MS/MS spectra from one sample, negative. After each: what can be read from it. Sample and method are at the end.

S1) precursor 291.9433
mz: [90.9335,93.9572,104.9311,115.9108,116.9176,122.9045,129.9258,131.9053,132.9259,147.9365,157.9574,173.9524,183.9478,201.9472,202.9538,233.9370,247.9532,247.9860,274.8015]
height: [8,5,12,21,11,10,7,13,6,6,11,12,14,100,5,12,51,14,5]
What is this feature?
Reads as inorganic or metal-containing ion. RT 533 s. Energy setting: 30.

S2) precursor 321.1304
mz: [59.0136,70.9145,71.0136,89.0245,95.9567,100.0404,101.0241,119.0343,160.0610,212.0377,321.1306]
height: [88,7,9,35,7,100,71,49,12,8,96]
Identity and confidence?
Ranked ion formulas (unconfirmed): C12H21N2O8- (score 0.67, explains 85%). If right, neutral C12H22N2O8, [M-H]-. If C12H21N2O8-: assigned ions: 160.0610 C6H10NO4-, 119.0343 C4H7O4-, 101.0241 C4H5O3-, 100.0404 C4H6NO2-, 89.0245 C3H5O3-, 71.0136 C3H3O2-, 59.0136 C2H3O2-. RT 534 s. Energy setting: 30.

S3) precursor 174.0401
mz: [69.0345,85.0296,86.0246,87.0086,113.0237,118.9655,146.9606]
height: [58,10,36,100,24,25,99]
ion: ["C4H5O- (C2H3NO4 lost)","C4H5O2- (C2H3NO3 lost)","C3H4NO2- (C3H4O3 lost)","C3H3O3- (C3H5NO2 lost)","C5H5O3- (CH3NO2 lost)",null,null]
Identity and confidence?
Tentative composition C6H8NO5-. RT 537 s. Energy setting: 30.

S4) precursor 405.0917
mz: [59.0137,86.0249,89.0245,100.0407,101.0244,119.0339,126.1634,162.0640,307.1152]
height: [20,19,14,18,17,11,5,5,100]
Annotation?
Ranked ion formulas (unconfirmed): C11H22N2O12P- (score 0.27, explains 94%). Precursor loses H3PO4 to 307.1152. RT 545 s. Energy setting: 30.

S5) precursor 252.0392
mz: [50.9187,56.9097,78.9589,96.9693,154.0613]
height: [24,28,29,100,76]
ion: [null,null,"O3P- (C6H11N3O3 lost)","H2O4P- (C6H9N3O2 lost)","C6H8N3O2- (H3PO4 lost)"]
What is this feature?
Tentative composition C6H11N3O6P-. Class: Carboxylic acids and derivatives. RT 546 s. Energy setting: 30.

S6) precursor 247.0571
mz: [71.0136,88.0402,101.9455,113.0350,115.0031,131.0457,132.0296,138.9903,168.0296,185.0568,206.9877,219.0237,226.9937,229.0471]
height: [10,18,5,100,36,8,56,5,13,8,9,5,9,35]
ion: ["C3H3O2- (C5H8N2O5 lost)","C3H6NO2- (C5H5NO5 lost)",null,"C4H5N2O2- (C4H6O5 lost)","C4H3O4- (C4H8N2O3 lost)","C4H7N2O3- (C4H4O4 lost)","C4H6NO4- (C4H5NO3 lost)",null,"C7H6NO4- (CH5NO3 lost)","C7H9N2O4- (CH2O3 lost)",null,"C6H7N2O7- (C2H4 lost)",null,"C8H9N2O6- (H2O lost)"]
Best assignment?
[M-H]- of C8H12N2O7; probably Aspartyl-Aspartate, NC(CC(=O)O)C(=O)NC(CC(=O)O)C(=O)O or a near isomer. RT 549 s. Energy setting: 30.
Ranked candidates for C8H12N2O7 [M-H]-: Aspartyl-Aspartate, NC(CC(=O)O)C(=O)NC(CC(=O)O)C(=O)O 0.83; 2-((S)-3-Amino-3-carboxypropanamido)succinic acid, NC(CC(=O)NC(CC(=O)O)C(=O)O)C(=O)O 0.05; none of these 0.12

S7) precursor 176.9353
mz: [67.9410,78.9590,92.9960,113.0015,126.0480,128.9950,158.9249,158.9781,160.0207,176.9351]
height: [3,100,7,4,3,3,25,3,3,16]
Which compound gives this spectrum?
Reads as inorganic or metal-containing ion. RT 552 s. Energy setting: 30.

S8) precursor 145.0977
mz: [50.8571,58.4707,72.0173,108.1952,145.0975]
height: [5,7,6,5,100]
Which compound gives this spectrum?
Ion formula C6H13N2O2-; adduct and structure open. A better scan would help confirm this. RT 558 s. Energy setting: 30.

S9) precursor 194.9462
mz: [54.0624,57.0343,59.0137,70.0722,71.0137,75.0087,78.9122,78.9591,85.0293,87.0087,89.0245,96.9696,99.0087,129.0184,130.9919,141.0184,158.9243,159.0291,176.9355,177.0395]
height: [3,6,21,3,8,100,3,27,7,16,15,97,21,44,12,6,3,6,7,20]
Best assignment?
Probably not a sample metabolite as such: salt cluster ion, C2H5O6PK-. The spectrum may be mixed. RT 560 s. Energy setting: 30.

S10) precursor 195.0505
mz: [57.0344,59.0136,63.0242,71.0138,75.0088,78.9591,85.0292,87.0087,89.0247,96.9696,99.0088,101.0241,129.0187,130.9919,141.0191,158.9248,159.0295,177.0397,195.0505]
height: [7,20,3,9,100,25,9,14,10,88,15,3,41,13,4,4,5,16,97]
ion: ["C3H5O- (C3H6O6 lost)","C2H3O2- (C4H8O5 lost)",null,"C3H3O2- (C3H8O5 lost)","C2H3O3- (C4H8O4 lost)",null,"C4H5O2- (C2H6O5 lost)","C3H3O3- (C3H8O4 lost)","C3H5O3- (C3H6O4 lost)",null,"C4H3O3- (C2H8O4 lost)",null,"C5H5O4- (CH6O3 lost)",null,null,null,"C6H7O5- (2 H2O lost)","C6H9O6- (H2O lost)","C6H11O7- precursor"]
What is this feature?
[M-H]- of C6H12O7; probably Gluconic acid, O=C(O)C(O)C(O)C(O)C(O)CO or a near isomer. Class: Organooxygen compounds. RT 563 s. Energy setting: 30.
Ranked candidates for C6H12O7 [M-H]-: Gluconic acid, O=C(O)C(O)C(O)C(O)C(O)CO 0.89; none of these 0.11

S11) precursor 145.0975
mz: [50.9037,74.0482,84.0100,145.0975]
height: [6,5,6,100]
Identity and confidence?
Tentative composition C6H13N2O2-. RT 567 s. Energy setting: 30.

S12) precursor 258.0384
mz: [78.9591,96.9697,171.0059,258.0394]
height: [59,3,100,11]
ion: ["O3P- (C6H13NO5 lost)",null,"C3H8O6P- (C3H5NO2 lost)","C6H13NO8P- precursor"]
Best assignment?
Tentatively glycero-3-phosphoserine, NC(COP(=O)(O)OCC(O)CO)C(=O)O (C6H14NO8P, [M-H]-). RT 569 s. Energy setting: 30.
Ranked candidates for C6H14NO8P [M-H]-: glycero-3-phosphoserine, NC(COP(=O)(O)OCC(O)CO)C(=O)O 0.64; NC(COP(=O)(O)OC(CO)CO)C(=O)O 0.05; none of these 0.31

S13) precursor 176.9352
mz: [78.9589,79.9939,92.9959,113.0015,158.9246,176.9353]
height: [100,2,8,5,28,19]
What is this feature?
Reads as inorganic or metal-containing ion. RT 580 s. Energy setting: 30.

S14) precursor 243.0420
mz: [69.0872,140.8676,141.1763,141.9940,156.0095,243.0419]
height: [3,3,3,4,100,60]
ion: [null,null,null,null,"C4H7NNaO2S- (C3H5NO2 lost)","C7H12N2NaO4S- precursor"]
What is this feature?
[M+Na-2H]- of C7H14N2O4S; probably Cystathionine, NC(CCSCC(N)C(=O)O)C(=O)O or a near isomer. Another ion of the same compound would help confirm this. RT 602 s. Energy setting: 30.

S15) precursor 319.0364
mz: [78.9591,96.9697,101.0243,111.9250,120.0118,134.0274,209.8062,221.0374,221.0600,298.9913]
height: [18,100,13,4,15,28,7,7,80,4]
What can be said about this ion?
Ranked ion formulas (unconfirmed): C7H16N2O8PS- (score 0.41, explains 86%). Precursor loses H3PO4 to 221.0600. RT 604 s. Energy setting: 30.

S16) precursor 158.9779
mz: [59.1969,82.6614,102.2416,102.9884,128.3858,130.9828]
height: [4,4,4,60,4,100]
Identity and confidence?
Probably not a sample metabolite as such: magnesium adduct ion, MgC3H3O6-. RT 606 s. Energy setting: 30.

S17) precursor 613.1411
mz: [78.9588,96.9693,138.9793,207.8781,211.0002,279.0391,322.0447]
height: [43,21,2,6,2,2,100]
ion: ["O3P- metaphosphate","H2O4P- dihydrogen phosphate",null,null,null,null,null]
What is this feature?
[M-H]- of C20H31N4O16P, probably CMP-N-acetyl-beta-neuraminate, CC(=O)NC1C(O)CC(OP(=O)(O)OCC2OC(n3ccc(N)nc3=O)C(O)C2O)(C(=O)O)OC1C(O)C(O)CO. RT 616 s. Energy setting: 30.
Ranked candidates for C20H31N4O16P [M-H]-: CMP-N-acetyl-beta-neuraminate, CC(=O)NC1C(O)CC(OP(=O)(O)OCC2OC(n3ccc(N)nc3=O)C(O)C2O)(C(=O)O)OC1C(O)C(O)CO 0.76; none of these 0.24

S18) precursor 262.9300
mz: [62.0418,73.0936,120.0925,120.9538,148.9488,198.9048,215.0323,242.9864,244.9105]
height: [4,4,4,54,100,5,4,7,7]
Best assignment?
Reads as inorganic or metal-containing ion. RT 620 s. Energy setting: 30.

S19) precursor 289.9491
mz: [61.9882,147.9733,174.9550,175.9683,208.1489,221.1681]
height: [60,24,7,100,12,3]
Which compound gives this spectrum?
Reads as inorganic or metal-containing ion. RT 620 s. Energy setting: 30.

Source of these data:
Mass spectrometer: Thermo Q Exactive HF hybrid Orbitrap
Sample metadata: run type: pooled QC; material: HEK cells; chromatography: HILIC; XBridge BEH Amide (100 x 2.1mm,2.5um)
Study: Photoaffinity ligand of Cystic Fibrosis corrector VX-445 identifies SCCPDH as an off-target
